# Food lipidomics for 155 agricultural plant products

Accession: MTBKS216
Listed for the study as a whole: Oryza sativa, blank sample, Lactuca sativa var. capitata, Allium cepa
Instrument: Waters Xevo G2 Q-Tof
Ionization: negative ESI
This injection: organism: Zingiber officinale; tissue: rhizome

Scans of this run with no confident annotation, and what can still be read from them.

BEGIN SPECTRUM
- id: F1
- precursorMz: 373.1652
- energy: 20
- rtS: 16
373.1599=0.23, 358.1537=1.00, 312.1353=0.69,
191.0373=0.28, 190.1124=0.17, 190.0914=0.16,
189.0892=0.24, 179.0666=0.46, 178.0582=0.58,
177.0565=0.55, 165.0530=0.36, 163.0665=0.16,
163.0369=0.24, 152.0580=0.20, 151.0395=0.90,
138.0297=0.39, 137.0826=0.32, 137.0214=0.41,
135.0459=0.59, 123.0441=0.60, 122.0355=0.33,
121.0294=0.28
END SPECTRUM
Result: Ion formula probably C21H25O6-. A better scan would help confirm this. Much of the strong signal is not assigned to this ion.

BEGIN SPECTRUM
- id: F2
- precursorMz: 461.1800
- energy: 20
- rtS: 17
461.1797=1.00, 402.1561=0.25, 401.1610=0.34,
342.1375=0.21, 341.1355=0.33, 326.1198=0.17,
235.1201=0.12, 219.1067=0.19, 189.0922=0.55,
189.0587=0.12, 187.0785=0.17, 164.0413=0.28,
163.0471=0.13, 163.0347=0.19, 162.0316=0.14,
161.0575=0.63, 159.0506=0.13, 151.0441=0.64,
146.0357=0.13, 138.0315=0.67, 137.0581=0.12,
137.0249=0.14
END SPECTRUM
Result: Precursor loses C2H4O2 to 401.1610.

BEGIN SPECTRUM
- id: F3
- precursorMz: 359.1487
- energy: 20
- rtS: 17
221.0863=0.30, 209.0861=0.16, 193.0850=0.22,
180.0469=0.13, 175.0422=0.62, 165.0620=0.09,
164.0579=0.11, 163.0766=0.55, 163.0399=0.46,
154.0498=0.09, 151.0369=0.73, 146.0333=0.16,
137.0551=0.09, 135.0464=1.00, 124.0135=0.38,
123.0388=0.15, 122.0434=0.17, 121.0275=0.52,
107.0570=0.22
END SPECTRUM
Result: Ion formula probably C20H23O6-. Much of the strong signal is not assigned to this ion.

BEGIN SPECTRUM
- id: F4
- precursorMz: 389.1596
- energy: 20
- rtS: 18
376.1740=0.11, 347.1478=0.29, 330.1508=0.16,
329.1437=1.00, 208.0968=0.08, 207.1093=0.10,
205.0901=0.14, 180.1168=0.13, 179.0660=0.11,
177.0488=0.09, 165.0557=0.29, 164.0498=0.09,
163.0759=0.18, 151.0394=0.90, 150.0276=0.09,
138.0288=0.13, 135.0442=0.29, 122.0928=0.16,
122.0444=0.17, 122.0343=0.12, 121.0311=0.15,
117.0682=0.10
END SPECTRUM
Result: Ion formula probably C21H25O7-. A better scan would help confirm this. (p = 0.79).
Assigned peaks: 121.0311 = C7H5O2- | 135.0442 = C8H7O2- | 151.0394 = C8H7O3- | 163.0759 = C10H11O2- | 165.0557 = C9H9O3- | 347.1478 = C19H23O6- (loss of C2H2O)

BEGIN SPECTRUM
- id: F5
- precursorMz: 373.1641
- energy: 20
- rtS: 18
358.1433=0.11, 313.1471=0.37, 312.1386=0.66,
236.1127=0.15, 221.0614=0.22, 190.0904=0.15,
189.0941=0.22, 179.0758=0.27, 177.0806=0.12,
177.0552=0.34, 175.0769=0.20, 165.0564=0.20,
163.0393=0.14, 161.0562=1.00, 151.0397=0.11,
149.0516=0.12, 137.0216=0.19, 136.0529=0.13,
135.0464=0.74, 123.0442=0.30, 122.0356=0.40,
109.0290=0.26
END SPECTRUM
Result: Ion C21H25O6-, likely [M-H]- of C21H26O6; structure open. (p = 0.76).
Assigned peaks: 109.0290 = C6H5O2- | 123.0442 = C7H7O2- | 135.0464 = C8H7O2- | 151.0397 = C8H7O3- | 163.0393 = C9H7O3- | 165.0564 = C9H9O3- | 175.0769 = C11H11O2- (loss of C10H14O4) | 177.0552 = C10H9O3- (loss of C11H16O3) | 189.0941 = C12H13O2- (loss of C9H12O4) | 313.1471 = C19H21O4- (loss of C2H4O2)

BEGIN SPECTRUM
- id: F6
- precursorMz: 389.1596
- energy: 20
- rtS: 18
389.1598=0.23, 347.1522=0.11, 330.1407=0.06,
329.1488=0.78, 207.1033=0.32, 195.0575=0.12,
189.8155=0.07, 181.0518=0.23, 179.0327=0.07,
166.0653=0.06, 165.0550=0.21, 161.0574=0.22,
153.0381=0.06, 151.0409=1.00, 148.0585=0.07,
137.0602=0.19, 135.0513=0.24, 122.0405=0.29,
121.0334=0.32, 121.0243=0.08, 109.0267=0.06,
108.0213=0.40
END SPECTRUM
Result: Ion formula probably C21H25O7-. (p = 0.80).
Assigned peaks: 137.0602 = C8H9O2- | 151.0409 = C8H7O3- | 165.0550 = C9H9O3- | 181.0518 = C9H9O4- | 207.1033 = C12H15O3- (loss of C9H10O4) | 347.1522 = C19H23O6- (loss of C2H2O) | 389.1598 = C21H25O7- (precursor)

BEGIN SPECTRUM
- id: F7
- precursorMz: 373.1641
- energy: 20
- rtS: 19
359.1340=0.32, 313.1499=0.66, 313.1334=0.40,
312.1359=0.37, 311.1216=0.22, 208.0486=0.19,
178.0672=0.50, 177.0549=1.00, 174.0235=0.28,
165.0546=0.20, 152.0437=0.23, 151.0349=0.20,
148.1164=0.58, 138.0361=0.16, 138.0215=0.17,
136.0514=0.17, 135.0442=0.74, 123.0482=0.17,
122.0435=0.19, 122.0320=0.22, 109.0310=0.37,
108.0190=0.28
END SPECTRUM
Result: The ion is C21H25O6-. A better scan would help confirm this. Much of the strong signal is not assigned to this ion.

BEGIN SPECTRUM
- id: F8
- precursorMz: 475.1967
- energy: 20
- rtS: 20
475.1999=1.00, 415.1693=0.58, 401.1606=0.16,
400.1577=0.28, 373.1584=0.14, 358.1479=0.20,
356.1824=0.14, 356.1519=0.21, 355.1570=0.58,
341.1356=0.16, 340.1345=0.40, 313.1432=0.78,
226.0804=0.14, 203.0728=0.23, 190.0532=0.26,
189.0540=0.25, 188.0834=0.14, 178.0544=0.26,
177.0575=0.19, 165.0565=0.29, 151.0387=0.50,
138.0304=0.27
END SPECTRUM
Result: Ion formula probably C25H31O9-. (p = 0.55).
Assigned peaks: 151.0387 = C8H7O3- | 165.0565 = C9H9O3- | 177.0575 = C10H9O3- | 189.0540 = C11H9O3- | 203.0728 = C12H11O3- | 313.1432 = C19H21O4- (loss of C6H10O5) | 355.1570 = C21H23O5- (loss of C4H8O4) | 401.1606 = C22H25O7- (loss of C3H6O2) | 475.1999 = C25H31O9- (precursor)

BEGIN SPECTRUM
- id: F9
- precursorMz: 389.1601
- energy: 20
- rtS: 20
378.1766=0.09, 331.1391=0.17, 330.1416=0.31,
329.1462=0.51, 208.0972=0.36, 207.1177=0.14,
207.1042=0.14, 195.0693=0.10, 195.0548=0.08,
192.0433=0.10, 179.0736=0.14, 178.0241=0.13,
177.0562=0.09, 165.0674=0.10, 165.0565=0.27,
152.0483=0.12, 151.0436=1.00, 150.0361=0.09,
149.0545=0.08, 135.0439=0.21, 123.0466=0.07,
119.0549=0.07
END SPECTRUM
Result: Ion formula probably C21H25O7-. A better scan would help confirm this. Much of the strong signal is not assigned to this ion.

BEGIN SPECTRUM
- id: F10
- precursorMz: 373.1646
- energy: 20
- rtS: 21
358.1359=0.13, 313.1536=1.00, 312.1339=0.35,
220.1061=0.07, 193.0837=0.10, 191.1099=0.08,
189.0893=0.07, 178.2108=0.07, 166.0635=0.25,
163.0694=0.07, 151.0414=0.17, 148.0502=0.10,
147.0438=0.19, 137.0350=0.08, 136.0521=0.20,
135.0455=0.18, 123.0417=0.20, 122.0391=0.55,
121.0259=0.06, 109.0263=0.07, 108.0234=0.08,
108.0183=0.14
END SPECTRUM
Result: Ion C21H25O6-, likely [M-H]- of C21H26O6; structure open. A better scan would help confirm this. (p = 0.77).
Assigned peaks: 135.0455 = C8H7O2- | 147.0438 = C9H7O2- | 151.0414 = C8H7O3- | 191.1099 = C12H15O2- (loss of C9H10O4)

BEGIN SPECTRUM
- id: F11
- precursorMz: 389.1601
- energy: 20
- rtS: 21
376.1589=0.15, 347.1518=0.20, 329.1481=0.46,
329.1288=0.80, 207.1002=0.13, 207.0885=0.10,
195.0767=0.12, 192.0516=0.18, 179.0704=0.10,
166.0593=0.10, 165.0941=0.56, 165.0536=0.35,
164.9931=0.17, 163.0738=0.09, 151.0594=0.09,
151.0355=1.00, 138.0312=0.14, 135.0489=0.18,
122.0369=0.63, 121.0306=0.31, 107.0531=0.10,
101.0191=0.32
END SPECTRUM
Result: Ion formula probably C21H25O7-. A better scan would help confirm this. Much of the strong signal is not assigned to this ion.

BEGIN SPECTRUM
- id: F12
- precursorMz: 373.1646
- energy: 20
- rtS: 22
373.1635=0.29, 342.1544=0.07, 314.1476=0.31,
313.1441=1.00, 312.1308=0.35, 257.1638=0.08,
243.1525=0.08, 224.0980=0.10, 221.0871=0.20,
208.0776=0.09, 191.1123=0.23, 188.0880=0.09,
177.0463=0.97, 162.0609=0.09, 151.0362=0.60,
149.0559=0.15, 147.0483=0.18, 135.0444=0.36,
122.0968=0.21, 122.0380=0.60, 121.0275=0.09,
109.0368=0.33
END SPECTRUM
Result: The ion is C21H25O6-. A better scan would help confirm this. Much of the strong signal is not assigned to this ion.

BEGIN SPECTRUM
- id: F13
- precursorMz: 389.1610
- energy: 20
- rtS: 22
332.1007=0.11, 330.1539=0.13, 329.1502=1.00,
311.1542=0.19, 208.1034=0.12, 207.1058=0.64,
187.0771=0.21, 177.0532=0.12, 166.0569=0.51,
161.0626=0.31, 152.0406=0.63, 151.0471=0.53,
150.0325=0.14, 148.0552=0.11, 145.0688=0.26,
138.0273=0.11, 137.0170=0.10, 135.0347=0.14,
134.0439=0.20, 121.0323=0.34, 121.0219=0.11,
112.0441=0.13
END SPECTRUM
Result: Ion formula probably C21H25O7-. A better scan would help confirm this. Much of the strong signal is not assigned to this ion.

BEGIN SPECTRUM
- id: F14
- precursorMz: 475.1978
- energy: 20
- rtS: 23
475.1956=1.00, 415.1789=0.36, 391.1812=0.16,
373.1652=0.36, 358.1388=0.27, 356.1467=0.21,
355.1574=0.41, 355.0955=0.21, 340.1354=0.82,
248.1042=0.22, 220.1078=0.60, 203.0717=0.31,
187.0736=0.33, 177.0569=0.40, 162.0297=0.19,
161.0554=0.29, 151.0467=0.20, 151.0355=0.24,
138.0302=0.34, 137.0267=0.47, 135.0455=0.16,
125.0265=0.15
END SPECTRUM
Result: Ion formula probably C25H31O9-. (p = 0.56).
Assigned peaks: 135.0455 = C8H7O2- | 177.0569 = C10H9O3- | 203.0717 = C12H11O3- | 355.1574 = C21H23O5- (loss of C4H8O4) | 373.1652 = C21H25O6- (loss of C4H6O3) | 415.1789 = C23H27O7- (loss of C2H4O2) | 475.1956 = C25H31O9- (precursor)

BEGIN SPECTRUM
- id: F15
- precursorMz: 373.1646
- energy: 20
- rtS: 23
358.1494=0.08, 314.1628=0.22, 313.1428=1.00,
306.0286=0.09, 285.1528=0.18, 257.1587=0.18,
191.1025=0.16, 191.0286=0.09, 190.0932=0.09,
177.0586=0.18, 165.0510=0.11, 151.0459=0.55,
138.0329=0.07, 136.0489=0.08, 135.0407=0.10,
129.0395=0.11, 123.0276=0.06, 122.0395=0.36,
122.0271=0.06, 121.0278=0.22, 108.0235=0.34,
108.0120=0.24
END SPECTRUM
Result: The ion is C21H25O6-. Much of the strong signal is not assigned to this ion.

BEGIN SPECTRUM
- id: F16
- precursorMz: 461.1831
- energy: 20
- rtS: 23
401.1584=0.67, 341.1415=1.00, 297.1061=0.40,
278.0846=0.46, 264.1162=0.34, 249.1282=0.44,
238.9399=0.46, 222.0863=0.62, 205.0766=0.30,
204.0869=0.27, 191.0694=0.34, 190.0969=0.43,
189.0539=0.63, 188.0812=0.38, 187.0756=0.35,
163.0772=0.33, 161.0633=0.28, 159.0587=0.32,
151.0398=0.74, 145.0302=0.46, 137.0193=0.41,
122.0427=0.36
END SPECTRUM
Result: Precursor loses C2H4O2 to 401.1584.

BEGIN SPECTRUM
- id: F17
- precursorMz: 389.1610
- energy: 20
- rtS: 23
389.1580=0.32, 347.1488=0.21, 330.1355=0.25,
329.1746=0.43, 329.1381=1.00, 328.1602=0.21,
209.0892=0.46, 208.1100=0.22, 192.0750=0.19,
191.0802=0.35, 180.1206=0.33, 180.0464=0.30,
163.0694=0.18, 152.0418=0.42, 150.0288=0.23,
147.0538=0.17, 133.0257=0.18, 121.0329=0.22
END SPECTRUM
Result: Ion formula probably C21H25O7-. A better scan would help confirm this. Much of the strong signal is not assigned to this ion.

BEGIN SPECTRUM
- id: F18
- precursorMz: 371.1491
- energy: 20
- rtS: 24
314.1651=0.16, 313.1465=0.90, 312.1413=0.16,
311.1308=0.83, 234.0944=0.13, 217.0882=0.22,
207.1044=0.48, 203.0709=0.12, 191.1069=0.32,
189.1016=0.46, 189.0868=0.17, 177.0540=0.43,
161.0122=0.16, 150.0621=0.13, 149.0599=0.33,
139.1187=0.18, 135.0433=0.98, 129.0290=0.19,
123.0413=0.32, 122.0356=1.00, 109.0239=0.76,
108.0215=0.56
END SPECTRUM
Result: Ion formula probably C21H23O6-. (p = 0.80).
Assigned peaks: 135.0433 = C8H7O2- | 149.0599 = C9H9O2- | 177.0540 = C10H9O3- (loss of C11H14O3) | 191.1069 = C12H15O2- (loss of C9H8O4) | 203.0709 = C12H11O3- (loss of C9H12O3) | 207.1044 = C12H15O3- (loss of C9H8O3) | 217.0882 = C13H13O3- (loss of C8H10O3) | 311.1308 = C19H19O4- (loss of C2H4O2) | 313.1465 = C19H21O4- (loss of C2H2O2)

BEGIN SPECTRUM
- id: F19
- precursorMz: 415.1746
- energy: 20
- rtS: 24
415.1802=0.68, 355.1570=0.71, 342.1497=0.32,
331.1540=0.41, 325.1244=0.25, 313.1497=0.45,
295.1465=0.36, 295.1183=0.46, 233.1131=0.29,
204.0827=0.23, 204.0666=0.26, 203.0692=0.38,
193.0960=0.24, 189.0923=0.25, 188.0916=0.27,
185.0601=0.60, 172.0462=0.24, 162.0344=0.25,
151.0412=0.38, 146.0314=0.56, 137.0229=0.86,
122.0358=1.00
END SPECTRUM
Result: No confident match or formula.

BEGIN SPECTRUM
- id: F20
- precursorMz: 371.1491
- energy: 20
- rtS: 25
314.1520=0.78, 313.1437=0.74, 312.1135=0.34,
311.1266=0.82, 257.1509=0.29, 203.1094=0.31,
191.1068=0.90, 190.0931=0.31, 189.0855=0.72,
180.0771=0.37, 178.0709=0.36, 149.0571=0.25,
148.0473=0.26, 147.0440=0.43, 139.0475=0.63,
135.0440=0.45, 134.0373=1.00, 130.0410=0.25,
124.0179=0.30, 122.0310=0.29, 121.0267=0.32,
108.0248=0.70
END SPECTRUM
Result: Ion formula probably C21H23O6-. A better scan would help confirm this. (p = 0.79).
Assigned peaks: 135.0440 = C8H7O2- | 147.0440 = C9H7O2- | 191.1068 = C12H15O2- (loss of C9H8O4) | 203.1094 = C13H15O2- (loss of C8H8O4) | 311.1266 = C19H19O4- (loss of C2H4O2) | 313.1437 = C19H21O4- (loss of C2H2O2)

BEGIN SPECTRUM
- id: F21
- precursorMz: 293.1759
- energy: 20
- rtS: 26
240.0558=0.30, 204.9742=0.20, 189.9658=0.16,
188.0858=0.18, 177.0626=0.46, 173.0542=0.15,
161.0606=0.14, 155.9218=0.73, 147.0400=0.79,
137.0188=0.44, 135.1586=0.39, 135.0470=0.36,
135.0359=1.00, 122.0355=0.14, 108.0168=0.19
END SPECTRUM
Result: Ion formula probably C17H25O4-. A better scan would help confirm this. Much of the strong signal is not assigned to this ion.

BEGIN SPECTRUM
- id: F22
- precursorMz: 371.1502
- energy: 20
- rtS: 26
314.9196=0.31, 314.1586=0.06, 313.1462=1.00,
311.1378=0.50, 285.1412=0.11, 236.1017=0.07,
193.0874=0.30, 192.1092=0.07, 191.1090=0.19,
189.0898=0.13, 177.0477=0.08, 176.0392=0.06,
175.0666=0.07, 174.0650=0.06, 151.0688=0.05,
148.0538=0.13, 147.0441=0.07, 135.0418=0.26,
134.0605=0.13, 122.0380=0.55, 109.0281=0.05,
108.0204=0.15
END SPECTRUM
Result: Ion formula probably C21H23O6-. (p = 0.80).
Assigned peaks: 109.0281 = C6H5O2- | 147.0441 = C9H7O2- | 189.0898 = C12H13O2- (loss of C9H10O4) | 191.1090 = C12H15O2- (loss of C9H8O4) | 193.0874 = C11H13O3- (loss of C10H10O3) | 313.1462 = C19H21O4- (loss of C2H2O2)
